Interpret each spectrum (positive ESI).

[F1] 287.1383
small [below 10%] at m/z 170.0605 [C11H8NO+ (C5H11NO2 lost)], 240.9103, 287.1389 [C16H19N2O3+ (precursor)], 123.0804 [C8H11O+ (C8H8N2O2 lost)], 81.0701 [C6H9+], 97.1009 [C7H13+ (C9H6N2O3 lost)], 132.0810 [C9H10N+ (C7H9NO3 lost)], 147.0549, 160.0954, 156.0206, 121.1009, 185.0703, 116.0702, 70.0655, 147.1168.
medium [10-40%] at m/z 241.1336 [C15H17N2O+ (CH2O2 lost)], 55.0548 [C4H7+], 144.0809 [C10H10N+ (C6H9NO3 lost)], 140.1072 [C8H14NO+ (C8H5NO2 lost)], 130.0654 [C9H8N+ (C7H11NO3 lost)], 205.0969 [C11H13N2O2+ (C5H6O lost)], 146.0598 [C9H8NO+ (C7H11NO2 lost)], 91.0544 [C7H7+ (C9H12N2O3 lost)], 159.1208, 95.0854 [C7H11+ (C9H8N2O3 lost)].
large [above 40% of base peak] at m/z 83.0493 [C5H7O+], 159.0918 [C10H11N2+ (C6H8O3 lost)], 158.1175, 188.0706 [C11H10NO2+ (C5H9NO lost)].
Interpretation: [M+H]+ of C16H18N2O3; a weak lead is CC(C)=CC(=O)NC(Cc1c[nH]c2ccccc12)C(=O)O or something close to it. Observed at 2.8 min.

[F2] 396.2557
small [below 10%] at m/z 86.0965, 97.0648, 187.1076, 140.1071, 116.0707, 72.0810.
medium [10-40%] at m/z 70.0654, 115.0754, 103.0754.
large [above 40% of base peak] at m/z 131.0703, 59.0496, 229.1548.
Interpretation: Low-mass fragments fit 97.0648 C6H9O+, 86.0965 C5H12N+, 70.0654 C4H8N+, 59.0496 C3H7O+. Commonly read as 70.0654 (proline immonium), though other structures fit. Observed at 2.8 min.

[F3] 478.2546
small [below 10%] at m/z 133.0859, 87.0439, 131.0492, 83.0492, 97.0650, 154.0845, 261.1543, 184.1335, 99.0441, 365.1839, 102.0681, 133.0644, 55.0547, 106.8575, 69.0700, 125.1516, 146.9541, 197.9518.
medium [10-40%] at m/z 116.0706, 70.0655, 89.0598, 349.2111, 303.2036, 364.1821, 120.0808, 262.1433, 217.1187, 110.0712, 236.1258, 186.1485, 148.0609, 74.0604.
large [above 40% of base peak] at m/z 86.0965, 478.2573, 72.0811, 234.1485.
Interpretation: Formula candidates: C24H36N3O7+ 0.19. Losses from the precursor: C5H7NO3 to 349.2111. Low-mass fragments fit 120.0808 C8H10N+, 116.0706 C5H10NO2+, 110.0712 C5H8N3+, 97.0650 C6H9O+, 89.0598 C4H9O2+, 87.0439 C4H7O2+, 86.0965 C5H12N+, 83.0492 C5H7O+, 74.0604 C3H8NO+, 72.0811 C4H10N+, 70.0655 C4H8N+. Commonly read as 120.0808 (phenylalanine immonium), 110.0712 (histidine immonium), 89.0598 (polyethylene glycol unit), though other structures fit. Observed at 2.8 min.

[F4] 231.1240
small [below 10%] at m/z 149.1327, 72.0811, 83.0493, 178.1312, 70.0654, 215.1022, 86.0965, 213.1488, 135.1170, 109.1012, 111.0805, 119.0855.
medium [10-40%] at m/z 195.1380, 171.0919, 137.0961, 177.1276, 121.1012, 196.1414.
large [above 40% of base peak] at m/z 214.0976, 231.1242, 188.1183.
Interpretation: Losses from the precursor: NH3 to 214.0976, HNCO to 188.1183. Low-mass fragments fit 171.0919 C11H11N2+, 121.1012 C9H13+, 72.0811 C4H10N+. Observed at 2.8 min.

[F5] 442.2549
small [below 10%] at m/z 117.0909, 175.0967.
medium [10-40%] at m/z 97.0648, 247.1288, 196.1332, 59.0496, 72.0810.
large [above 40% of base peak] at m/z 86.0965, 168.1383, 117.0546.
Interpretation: Formula candidates: C21H36N3O7+ 0.35. Low-mass fragments fit 117.0546 C5H9O3+, 86.0965 C5H12N+, 72.0810 C4H10N+, 59.0496 C3H7O+. Commonly read as 86.0965 (leucine or isoleucine immonium), though other structures fit. Observed at 2.8 min.

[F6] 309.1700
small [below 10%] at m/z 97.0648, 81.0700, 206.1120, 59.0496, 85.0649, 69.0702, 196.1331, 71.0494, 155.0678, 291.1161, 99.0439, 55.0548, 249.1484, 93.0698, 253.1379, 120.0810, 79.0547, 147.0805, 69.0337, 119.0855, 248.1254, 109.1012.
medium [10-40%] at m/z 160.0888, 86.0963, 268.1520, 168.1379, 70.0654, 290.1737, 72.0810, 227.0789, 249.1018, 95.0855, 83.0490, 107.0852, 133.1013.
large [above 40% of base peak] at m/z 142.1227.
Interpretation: Formula candidates: C18H21N4O+ 0.13. Low-mass fragments fit 133.1013 C10H13+, 107.0852 C8H11+, 95.0855 C7H11+, 93.0698 C7H9+, 86.0963 C5H12N+, 85.0649 C5H9O+, 81.0700 C6H9+, 72.0810 C4H10N+, 71.0494 C4H7O+, 70.0654 C4H8N+, 69.0702 C5H9+, 59.0496 C3H7O+, 55.0548 C4H7+. Commonly read as 86.0963 (leucine or isoleucine immonium), 70.0654 (proline immonium), though other structures fit. Observed at 2.8 min.

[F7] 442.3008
small [below 10%] at m/z 89.0596 [C4H9O2+], 120.0807, 210.1483 [C12H20NO2+], 175.1325 [C9H19O3+], 83.0493 [C5H7O+], 136.0755, 175.0962 [C8H15O4+], 229.1548, 73.0286 [C3H5O2+], 116.0708, 187.1078, 133.0861, 235.0980, 377.1344, 193.0845, 171.0501, 236.1018, 57.0341, 233.1131, 378.1374.
medium [10-40%] at m/z 168.1384 [C10H18NO+], 207.0917, 97.0648 [C6H9O+], 72.0810, 208.0952, 196.1331 [C11H18NO2+], 117.0909 [C6H13O2+], 70.0654, 247.1287, 133.0649 [C9H9O+], 182.1539 [C11H20NO+].
large [above 40% of base peak] at m/z 117.0546 [C5H9O3+], 59.0496 [C3H7O+], 86.0965.
Interpretation: Ion formula probably C20H44NO9+. Observed at 2.9 min.

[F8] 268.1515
small [below 10%] at m/z 161.1333, 69.0704 [C5H9+ (C7H14NNaO4 lost)], 105.0701 [C8H9+ (C4H14NNaO4 lost)], 67.0546 [C5H7+], 120.0810 [C8H10N+ (C4H13NaO4 lost)], 227.0132, 137.0962 [C9H13O+ (C3H10NNaO3 lost)], 93.0699 [C7H9+ (C5H14NNaO4 lost)], 83.0857 [C6H11+ (C6H12NNaO4 lost)], 71.0494 [C4H7O+ (C8H16NNaO3 lost)], 87.0438 [C4H7O2+ (C8H16NNaO2 lost)], 234.1155, 136.0620, 187.1486, 69.0341 [C4H5O+ (C8H18NNaO3 lost)], 150.9975, 55.0548 [C4H7+], 147.1170 [C11H15+ (CH8NNaO4 lost)], 250.2184, 99.0439 [C5H7O2+ (C7H16NNaO2 lost)], 194.1171 [C11H16NO2+ (CH7NaO2 lost)], 97.0649 [C6H9O+ (C6H14NNaO3 lost)].
medium [10-40%] at m/z 155.0677 [C6H12NaO3+ (C6H11NO lost)], 126.0916 [C7H12NO+ (C5H11NaO3 lost)], 107.0853 [C8H11+ (C4H12NNaO4 lost)], 81.0701 [C6H9+ (C6H14NNaO4 lost)], 123.0808 [C8H11O+ (C4H12NNaO3 lost)], 95.0856 [C7H11+ (C5H12NNaO4 lost)], 86.0965 [C5H12N+ (C7H11NaO4 lost)], 121.1011 [C9H13+ (C3H10NNaO4 lost)], 83.0493 [C5H7O+ (C7H16NNaO3 lost)], 133.0858 [C6H13O3+ (C6H10NNaO lost)], 233.1546.
large [above 40% of base peak] at m/z 268.1523 [C12H23NNaO4+ (precursor)], 73.0287 [C3H5O2+ (C9H18NNaO2 lost)], 89.0600 [C4H9O2+ (C8H14NNaO2 lost)].
Interpretation: Ion formula probably C12H23NNaO4+. This ion alone may not settle the call. Observed at 2.9 min.

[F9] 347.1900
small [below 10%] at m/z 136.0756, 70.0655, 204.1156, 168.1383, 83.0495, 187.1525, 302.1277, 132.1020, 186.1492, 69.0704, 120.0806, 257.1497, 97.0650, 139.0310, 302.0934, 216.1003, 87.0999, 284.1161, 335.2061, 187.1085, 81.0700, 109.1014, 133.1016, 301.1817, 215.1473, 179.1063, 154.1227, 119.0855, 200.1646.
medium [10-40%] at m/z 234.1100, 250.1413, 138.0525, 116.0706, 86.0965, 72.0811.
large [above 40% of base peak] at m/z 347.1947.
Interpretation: Low-mass fragments fit 132.1020 C6H14NO2+, 120.0806 C8H10N+, 116.0706 C5H10NO2+, 97.0650 C6H9O+, 86.0965 C5H12N+, 83.0495 C5H7O+, 72.0811 C4H10N+, 70.0655 C4H8N+, 69.0704 C5H9+. Commonly read as 86.0965 (leucine or isoleucine immonium), 70.0655 (proline immonium), though other structures fit. Observed at 2.9 min.

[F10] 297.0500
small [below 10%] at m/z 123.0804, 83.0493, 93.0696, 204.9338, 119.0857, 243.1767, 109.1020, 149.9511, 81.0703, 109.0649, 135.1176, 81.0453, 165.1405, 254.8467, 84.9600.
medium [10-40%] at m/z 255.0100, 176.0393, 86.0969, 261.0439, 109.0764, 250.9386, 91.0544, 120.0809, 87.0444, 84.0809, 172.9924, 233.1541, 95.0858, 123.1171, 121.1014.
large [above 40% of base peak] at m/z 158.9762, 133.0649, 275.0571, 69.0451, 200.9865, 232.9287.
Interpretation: Low-mass fragments fit 109.0764 C6H9N2+, 95.0858 C7H11+, 93.0696 C7H9+, 91.0544 C7H7+, 87.0444 C4H7O2+, 86.0969 C5H12N+, 84.0809 C5H10N+, 83.0493 C5H7O+, 81.0703 C6H9+, 81.0453 C4H5N2+, 69.0451 C3H5N2+. Commonly read as 86.0969 (leucine or isoleucine immonium), though other structures fit. Observed at 2.9 min.

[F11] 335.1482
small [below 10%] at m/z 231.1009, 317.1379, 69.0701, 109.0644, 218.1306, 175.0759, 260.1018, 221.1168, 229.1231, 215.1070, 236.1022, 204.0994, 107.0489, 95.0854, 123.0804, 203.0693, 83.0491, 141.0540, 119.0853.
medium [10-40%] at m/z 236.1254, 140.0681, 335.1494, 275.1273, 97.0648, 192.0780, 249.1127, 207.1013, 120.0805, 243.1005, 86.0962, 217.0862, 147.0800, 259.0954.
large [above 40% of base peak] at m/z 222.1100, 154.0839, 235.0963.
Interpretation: Losses from the precursor: C2H4O2 to 275.1273. Low-mass fragments fit 120.0805 C8H10N+, 97.0648 C6H9O+, 86.0962 C5H12N+, 69.0701 C5H9+. Observed at 2.9 min.

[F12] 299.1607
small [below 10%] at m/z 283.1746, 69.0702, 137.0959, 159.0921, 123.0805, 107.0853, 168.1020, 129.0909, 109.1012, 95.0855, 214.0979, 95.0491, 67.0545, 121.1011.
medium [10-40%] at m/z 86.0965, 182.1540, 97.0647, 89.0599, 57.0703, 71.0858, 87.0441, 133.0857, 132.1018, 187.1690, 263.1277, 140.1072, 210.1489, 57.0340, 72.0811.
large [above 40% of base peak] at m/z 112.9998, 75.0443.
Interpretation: Low-mass fragments fit 140.1072 C8H14NO+, 107.0853 C8H11+, 89.0599 C4H9O2+, 87.0441 C4H7O2+, 86.0965 C5H12N+, 75.0443 C3H7O2+, 72.0811 C4H10N+, 71.0858 C5H11+, 69.0702 C5H9+, 57.0703 C4H9+, 57.0340 C3H5O+. Commonly read as 89.0599 (polyethylene glycol unit), 86.0965 (leucine or isoleucine immonium), though other structures fit. Observed at 3.0 min.

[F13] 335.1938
small [below 10%] at m/z 97.0647 [C6H9O+], 235.0957, 120.0806 [C8H10N+], 69.0700 [C5H9+], 95.0855 [C7H11+], 81.0698 [C6H9+], 218.1312, 85.0647 [C5H9O+], 70.0655 [C4H8N+], 67.0545 [C5H7+], 123.0797 [C8H11O+], 182.1177 [C10H16NO2+ (C6H12NNaO2 lost)], 121.0841, 121.1010 [C9H13+], 105.0333 [C7H5O+], 144.0798, 93.0697 [C7H9+], 72.0811 [C4H10N+], 218.1123, 119.0855 [C9H11+], 59.0495 [C3H7O+], 105.0697 [C8H9+], 168.1022 [C9H14NO2+ (C7H14NNaO2 lost)], 133.1020 [C10H13+], 140.1066 [C8H14NO+ (C8H14NNaO3 lost)], 207.1013 [C12H15O3+ (C4H13N2NaO lost)], 135.0801 [C9H11O+], 111.0437 [C6H7O2+], 69.0737, 109.0652 [C7H9O+].
medium [10-40%] at m/z 222.1103 [C10H17NNaO3+ (C6H11NO lost)], 154.0838 [C6H13NNaO2+ (C10H15NO2 lost)], 236.1257 [C11H19NNaO3+ (C5H9NO lost)], 140.0684 [C5H11NNaO2+ (C11H17NO2 lost)], 86.0965 [C5H12N+].
large [above 40% of base peak] at m/z 335.1921 [C16H28N2NaO4+ (precursor)].
Interpretation: Likely formula C16H28N2O4 ([M+Na]+, ion C16H28N2NaO4+). Observed at 3.0 min.

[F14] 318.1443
small [below 10%] at m/z 164.0707 [C9H10NO2+ (C7H10N2O2 lost)], 201.1023 [C12H13N2O+ (C4H7NO3 lost)], 283.1312 [C16H17N3O2+•], 268.1082 [C15H14N3O2+ (CH6O2 lost)], 240.1129 [C14H14N3O+ (C2H6O3 lost)], 282.1232 [C16H16N3O2+ (2 H2O lost)], 130.0652 [C9H8N+ (C7H12N2O4 lost)], 288.1465, 242.1276 [C14H16N3O+ (C2H4O3 lost)], 115.1311, 226.1343 [C14H16N3+ (C2H4O4 lost)], 176.1067 [C11H14NO+ (C5H6N2O3 lost)], 227.1202, 272.0385, 226.0981 [C13H12N3O+ (C3H8O3 lost)], 256.1435 [C15H18N3O+ (CH2O3 lost)], 255.1357 [C15H17N3O+•], 218.1292 [C12H16N3O+ (C4H4O3 lost)], 286.1189 [C15H16N3O3+ (CH4O lost)], 143.0813 [C6H11N2O2+ (C10H9NO2 lost)], 244.1445 [C14H18N3O+ (C2H2O3 lost)], 82.0654 [C5H8N+], 229.1350, 237.1020 [C15H13N2O+ (CH7NO3 lost)], 138.0546 [C7H8NO2+ (C9H12N2O2 lost)], 230.1180 [C14H16NO2+ (C2H4N2O2 lost)], 197.1902.
medium [10-40%] at m/z 114.1277, 272.1391 [C15H18N3O2+ (CH2O2 lost)], 257.1522 [C15H19N3O+•], 300.1334 [C16H18N3O3+ (H2O lost)], 301.1414 [C16H19N3O3+•], 254.1288 [C15H16N3O+ (CH2O2 + H2O lost)], 270.1360, 255.1124 [C15H15N2O2+ (CH5NO2 lost)].
large [above 40% of base peak] at m/z 318.1447 [C16H20N3O4+ (precursor)].
Interpretation: Likely formula C16H19N3O4 ([M+H]+, ion C16H20N3O4+). Observed at 3.0 min.

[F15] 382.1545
small [below 10%] at m/z 72.0811 [C4H10N+], 133.0858, 101.0597 [C5H9O2+], 134.0454, 145.0069 [C4H5N2O2S+], 166.0866 [C9H12NO2+], 297.0658 [C11H13N4O4S+ (C5H11N lost)], 298.0713, 338.0908 [C13H16N5O4S+ (C3H8 lost)], 85.0649 [C5H9O+], 352.1085 [C14H18N5O4S+ (C2H6 lost)], 119.0860 [C9H11+], 89.0597, 353.1161, 184.1353, 73.0289 [C3H5O2+], 222.1093, 168.0782, 145.0644, 68.0589, 98.0599.
medium [10-40%] at m/z 140.0681, 194.0499 [C7H8N5S+ (C9H16O4 lost)], 155.1070 [C9H15O2+], 173.1177 [C9H17O3+], 311.0797 [C12H15N4O4S+ (C4H9N lost)], 306.0981, 59.0497 [C3H7O+], 120.0812 [C8H10N+], 220.1282, 86.0967 [C5H12N+].
large [above 40% of base peak] at m/z 250.1122 [C11H16N5S+ (C5H8O4 lost)], 69.0703 [C5H9+], 115.0753 [C6H11O2+], 182.0497 [C6H8N5S+], 382.1543 [C16H24N5O4S+ (precursor)].
Interpretation: Likely formula C16H23N5O4S ([M+H]+, ion C16H24N5O4S+). Observed at 3.0 min.
Chance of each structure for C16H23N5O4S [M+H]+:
  CSc1nc(NCC=C(C)C)c2ncn(C3OC(CO)C(O)C3O)c2n1 0.38
  CSc1nc2c(NCC=C(C)C)ncnc2n1C1OC(CO)C(O)C1O 0.08
  C=C(C)CCNc1nc(SC)nc2c1ncn2C1OC(CO)C(O)C1O 0.07
  not listed 0.47

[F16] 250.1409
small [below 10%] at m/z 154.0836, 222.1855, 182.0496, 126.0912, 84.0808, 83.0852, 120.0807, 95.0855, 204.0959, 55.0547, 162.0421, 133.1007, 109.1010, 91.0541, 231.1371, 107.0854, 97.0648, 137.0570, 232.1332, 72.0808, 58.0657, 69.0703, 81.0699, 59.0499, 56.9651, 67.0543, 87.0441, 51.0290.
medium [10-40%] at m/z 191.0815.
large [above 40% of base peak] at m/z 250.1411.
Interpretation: Composition C12H21NNaO3+; not identified further. This ion alone may not settle the call. Observed at 3.0 min.

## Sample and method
Source given for the study: environmental samples
MS platform: Q Exactive
Study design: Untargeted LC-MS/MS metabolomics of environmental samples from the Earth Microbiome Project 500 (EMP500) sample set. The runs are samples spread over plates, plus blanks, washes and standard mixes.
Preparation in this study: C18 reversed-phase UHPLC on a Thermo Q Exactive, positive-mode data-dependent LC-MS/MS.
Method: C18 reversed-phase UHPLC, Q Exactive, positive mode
Data set: EMP 500 Metabolomics
Keywords: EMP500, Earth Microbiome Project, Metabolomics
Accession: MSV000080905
